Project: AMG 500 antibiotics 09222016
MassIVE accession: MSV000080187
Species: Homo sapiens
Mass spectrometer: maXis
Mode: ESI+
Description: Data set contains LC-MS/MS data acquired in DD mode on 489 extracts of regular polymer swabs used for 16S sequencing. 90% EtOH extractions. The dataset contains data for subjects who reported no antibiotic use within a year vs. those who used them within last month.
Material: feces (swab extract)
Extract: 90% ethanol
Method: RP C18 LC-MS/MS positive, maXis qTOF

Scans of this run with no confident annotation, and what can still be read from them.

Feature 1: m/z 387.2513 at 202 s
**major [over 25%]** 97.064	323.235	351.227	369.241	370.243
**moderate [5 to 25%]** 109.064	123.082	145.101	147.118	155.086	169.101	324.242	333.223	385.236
Neutral losses: 2 H2O to 351.227. Ranked ion formulas (unconfirmed): C24H35O4+ (score 0.90, explains 56%). If C24H35O4+: fragments: 369.241 C24H33O3+, 351.227 C24H31O2+, 323.235 C23H31O+, 169.101 C13H13+, 145.101 C11H13+, 109.064 C7H9O+, 97.064 C6H9O+.

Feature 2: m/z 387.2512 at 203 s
**major [over 25%]** 323.237	351.232	369.239 [C24H33O3+]	370.250 [C24H34O3+•]	385.237
**moderate [5 to 25%]** 91.053 [C7H7+]	97.064 [C6H9O+]	109.063	109.101 [C8H13+]	121.100 [C9H13+]	145.101 [C11H13+]	161.100	171.135	371.252
C24H35O4+; most likely C24H34O4 as [M+H]+. No structure assigned. Class: Steroids and steroid derivatives. A better scan would help confirm this.
Chance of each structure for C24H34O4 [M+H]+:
  3,12-Dioxochol-4-en-24-oic Acid, CC(CCC(=O)O)C1CCC2C3CCC4=CC(=O)CCC4(C)C3CC(=O)C12C 0.35
  other 0.65

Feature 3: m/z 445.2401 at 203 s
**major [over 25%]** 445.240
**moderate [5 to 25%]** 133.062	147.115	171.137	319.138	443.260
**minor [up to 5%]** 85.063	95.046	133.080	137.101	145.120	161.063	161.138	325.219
Ion formula C20H38NaO9+; adduct and structure open. A better scan would help confirm this.

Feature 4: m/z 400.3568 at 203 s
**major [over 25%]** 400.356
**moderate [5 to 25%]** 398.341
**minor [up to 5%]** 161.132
Tentative composition C27H46NO+. A better scan would help confirm this.

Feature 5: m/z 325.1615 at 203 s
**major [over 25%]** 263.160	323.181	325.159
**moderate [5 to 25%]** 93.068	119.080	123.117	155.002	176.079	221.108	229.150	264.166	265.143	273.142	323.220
Tentative composition C15H26NaO6+. A better scan would help confirm this.

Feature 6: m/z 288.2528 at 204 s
**major [over 25%]** 288.253 [precursor]
**moderate [5 to 25%]** 88.076 [C4H10NO+]	242.245 [C15H32NO+]
**minor [up to 5%]** 77.038 [C6H5+]	86.096 [C5H12N+]	87.041	113.059 [C6H9O2+]	117.069 [C9H9+]	135.113	149.133	159.085	174.960	255.134	270.239
C16H34NO3+; most likely C16H33NO3 as [M+H]+. No structure assigned.
Chance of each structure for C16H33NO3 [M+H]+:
  2-(dodecylamino)-4-hydroxybutanoic acid, CCCCCCCCCCCCNC(CCO)C(=O)O 0.25
  other 0.75

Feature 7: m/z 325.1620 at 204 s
**major [over 25%]** 123.115 [C9H15+]	323.182	325.161 [precursor]
**moderate [5 to 25%]** 263.160 [C14H24NaO3+]	265.142 [C15H21O4+]
**minor [up to 5%]** 81.070 [C6H9+]	83.084 [C6H11+]	95.086	133.061 [C7H10NaO+]	161.129	163.148 [C12H19+]	203.140 [C12H20NaO+]	243.155 [C11H24NaO4+]	266.145
C15H26NaO6+; most likely C15H26O6 as [M+Na]+. No structure assigned.
Chance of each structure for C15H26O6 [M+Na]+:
  2,2-bis(acetyloxymethyl)heptyl acetate, CCCCCC(COC(C)=O)(COC(C)=O)COC(C)=O 0.08
  (3,6-diacetyloxy-2,4-dimethylheptyl) acetate, CC(=O)OCC(C)C(OC(C)=O)C(C)CC(C)OC(C)=O 0.08
  other 0.84

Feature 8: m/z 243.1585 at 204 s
**major [over 25%]** 81.069 [C6H9+]	123.115 [C9H15+]
**moderate [5 to 25%]** 79.053 [C6H7+]	82.073	85.065 [C5H9O+]	101.022 [C4H5O3+]	108.088	114.051	141.125 [C9H17O+]	147.113	156.139	169.051	181.155	184.145
C13H23O4+; most likely C13H22O4 as [M+H]+. No structure assigned.

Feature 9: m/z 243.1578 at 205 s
**major [over 25%]** 81.070	123.116 [C9H15+]
**moderate [5 to 25%]** 79.054 [C6H7+]	80.061	84.085	85.064 [C5H9O+]	93.071	95.084	158.141	183.133
**minor [up to 5%]** 82.071	95.047 [C6H7O+]	100.081	124.121
C13H23O4+; most likely C13H22O4 as [M+H]+. No structure assigned. A better scan would help confirm this.

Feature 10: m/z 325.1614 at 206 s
**major [over 25%]** 123.115 [C9H15+]	265.140 [C13H22NaO4+]	323.183	325.160 [precursor]
**moderate [5 to 25%]** 81.069 [C6H9+]	263.159 [C14H24NaO3+]
**minor [up to 5%]** 83.008	121.101	181.158 [C12H21O+]	183.136 [C11H19O2+]	205.119 [C11H18NaO2+]	243.162	264.165	266.141
C15H26NaO6+; most likely C15H26O6 as [M+Na]+. No structure assigned.
Chance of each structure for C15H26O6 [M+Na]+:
  2,2-bis(acetyloxymethyl)heptyl acetate, CCCCCC(COC(C)=O)(COC(C)=O)COC(C)=O 0.08
  (3,6-diacetyloxy-2,4-dimethylheptyl) acetate, CC(=O)OCC(C)C(OC(C)=O)C(C)CC(C)OC(C)=O 0.08
  other 0.84

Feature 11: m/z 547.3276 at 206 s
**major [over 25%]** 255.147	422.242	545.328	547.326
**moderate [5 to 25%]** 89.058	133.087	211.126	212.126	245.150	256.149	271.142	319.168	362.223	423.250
Low-mass fragments fit 89.058 C4H9O2+.

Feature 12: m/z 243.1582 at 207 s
**major [over 25%]** 81.070 [C6H9+]	123.116 [C9H15+]
**moderate [5 to 25%]** 79.053 [C6H7+]	85.063	102.089	116.060	127.112 [C8H15O+]	131.064	156.134	164.153	165.129	183.150	186.060	243.160
C13H23O4+; most likely C13H22O4 as [M+H]+. No structure assigned. A better scan would help confirm this.

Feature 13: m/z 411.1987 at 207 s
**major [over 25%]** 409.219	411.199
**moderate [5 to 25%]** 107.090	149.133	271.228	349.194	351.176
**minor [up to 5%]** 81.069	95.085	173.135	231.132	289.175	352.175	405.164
Neutral losses: C2H4O2 to 351.176, C6H12O6 to 231.132. Low-mass fragments fit 95.085 C7H11+, 81.069 C6H9+.

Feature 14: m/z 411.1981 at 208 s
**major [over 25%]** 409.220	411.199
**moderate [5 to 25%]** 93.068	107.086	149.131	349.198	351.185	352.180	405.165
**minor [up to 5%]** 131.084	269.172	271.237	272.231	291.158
Low-mass fragments fit 149.131 C11H17+, 131.084 C10H11+.

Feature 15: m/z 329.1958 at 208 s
**major [over 25%]** 93.068 [C7H9+]	149.132 [C11H17+]
**moderate [5 to 25%]** 79.054 [C6H7+]	81.068 [C6H9+]	98.983	107.086	109.097	121.099 [C9H13+]	150.131	153.128	189.162 [C14H21+]	190.165	255.142	269.174
Tentative composition C17H29O6+.
Chance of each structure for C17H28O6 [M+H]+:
  2-(1-adamantylmethoxy)-6-(hydroxymethyl)oxane-3,4,5-triol, OCC1OC(OCC23CC4CC(CC(C4)C2)C3)C(O)C(O)C1O 0.15
  other 0.85

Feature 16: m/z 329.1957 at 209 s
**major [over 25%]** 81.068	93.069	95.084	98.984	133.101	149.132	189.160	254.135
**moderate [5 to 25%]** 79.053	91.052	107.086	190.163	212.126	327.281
Ion formula C17H29O6+; adduct and structure open. A better scan would help confirm this.

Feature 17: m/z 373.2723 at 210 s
**major [over 25%]** 101.060	129.053 [C6H9O3+]	147.116 [C11H15+]	309.252	327.271	337.249 [C24H33O+]	355.261 [C24H35O2+]	373.273 [precursor]
**moderate [5 to 25%]** 107.083	145.101 [C11H13+]	147.066	161.129	201.164	255.172 [C18H23O+]
Tentative composition C24H37O3+. Class: Steroids and steroid derivatives.

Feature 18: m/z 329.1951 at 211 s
**major [over 25%]** 107.085 [C8H11+]	149.132 [C11H17+]
**moderate [5 to 25%]** 79.053 [C6H7+]	81.069 [C6H9+]	91.053 [C7H7+]	93.068 [C7H9+]	95.085 [C7H11+]	105.070	119.084 [C9H11+]	121.101 [C9H13+]	147.116 [C11H15+]	150.133	161.133	327.271
C17H29O6+; most likely C17H28O6 as [M+H]+. No structure assigned. Class: Carboxylic acids and derivatives.

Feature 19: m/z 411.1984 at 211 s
**major [over 25%]** 149.131 [C11H17+]	351.176	409.220	411.199 [precursor]
**moderate [5 to 25%]** 93.069 [C7H9+]	291.157 [C17H23O4+]	349.200	352.179
**minor [up to 5%]** 79.054 [C6H7+]	81.068	107.085 [C8H11+]	171.137 [C10H19O2+]	374.276	405.162
C19H32NaO8+; most likely C19H32O8 as [M+Na]+. No structure assigned. Class: Carboxylic acids and derivatives.

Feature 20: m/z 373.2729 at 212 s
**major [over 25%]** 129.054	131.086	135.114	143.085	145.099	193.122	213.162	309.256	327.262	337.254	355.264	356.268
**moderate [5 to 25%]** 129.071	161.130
Ion formula C24H37O3+; adduct and structure open.

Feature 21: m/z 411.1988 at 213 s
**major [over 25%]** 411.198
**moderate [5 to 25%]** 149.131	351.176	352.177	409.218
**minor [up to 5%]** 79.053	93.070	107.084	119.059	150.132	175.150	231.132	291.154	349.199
Ion formula C19H32NaO8+; adduct and structure open. A better scan would help confirm this.

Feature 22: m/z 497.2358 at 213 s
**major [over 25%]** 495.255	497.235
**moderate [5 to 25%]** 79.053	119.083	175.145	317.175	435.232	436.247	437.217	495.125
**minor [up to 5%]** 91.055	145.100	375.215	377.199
Tentative composition C23H38NaO10+. Another ion of the same compound would help confirm this.

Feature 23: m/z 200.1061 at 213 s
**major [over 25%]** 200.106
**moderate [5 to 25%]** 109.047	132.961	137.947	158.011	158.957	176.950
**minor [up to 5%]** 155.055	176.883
Ion formula C13H14NO+; adduct and structure open. A better scan would help confirm this.

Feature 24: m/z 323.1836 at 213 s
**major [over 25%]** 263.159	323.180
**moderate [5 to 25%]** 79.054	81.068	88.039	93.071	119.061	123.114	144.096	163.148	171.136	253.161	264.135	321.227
Low-mass fragments fit 163.148 C12H19+, 88.039 C3H6NO2+, 79.054 C6H7+.

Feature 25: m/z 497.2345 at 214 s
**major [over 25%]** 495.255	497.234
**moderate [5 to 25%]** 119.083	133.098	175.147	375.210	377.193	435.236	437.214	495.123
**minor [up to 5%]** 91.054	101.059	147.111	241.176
Tentative composition C23H38NaO10+.

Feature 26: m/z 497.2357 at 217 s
**major [over 25%]** 497.234 [precursor]
**moderate [5 to 25%]** 119.082	133.100 [C10H13+]	171.137 [C10H19O2+]	175.148	377.194 [C21H29O6+]	437.213	495.255
**minor [up to 5%]** 93.069 [C7H9+]	109.100 [C8H13+]	117.069 [C9H9+]	176.150	435.230 [C22H36NaO7+]	438.213
Tentative composition C23H38NaO10+.

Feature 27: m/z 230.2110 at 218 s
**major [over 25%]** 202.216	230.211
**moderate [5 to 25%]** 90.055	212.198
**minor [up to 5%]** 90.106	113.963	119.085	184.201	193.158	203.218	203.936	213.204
Ion formula C13H28NO2+; adduct and structure open. A better scan would help confirm this.

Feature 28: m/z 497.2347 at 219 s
**major [over 25%]** 497.235 [precursor]
**moderate [5 to 25%]** 119.084 [C9H11+]	133.100 [C10H13+]	171.137 [C10H19O2+]	175.147 [C13H19+]	437.210 [C21H34NaO8+]	495.257
**minor [up to 5%]** 93.067	105.068 [C8H9+]	176.153	317.171 [C17H26NaO4+]	377.195 [C21H29O6+]	435.231 [C22H36NaO7+]	438.215
Tentative composition C23H38NaO10+.

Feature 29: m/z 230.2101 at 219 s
**major [over 25%]** 202.215 [C12H28NO+]	230.210 [precursor]
**moderate [5 to 25%]** 184.203	212.197
**minor [up to 5%]** 82.968	121.027	165.166	174.986	184.166	202.124	203.220	228.269
C13H28NO2+; most likely C13H27NO2 as [M+H]+. No structure assigned. A better scan would help confirm this.
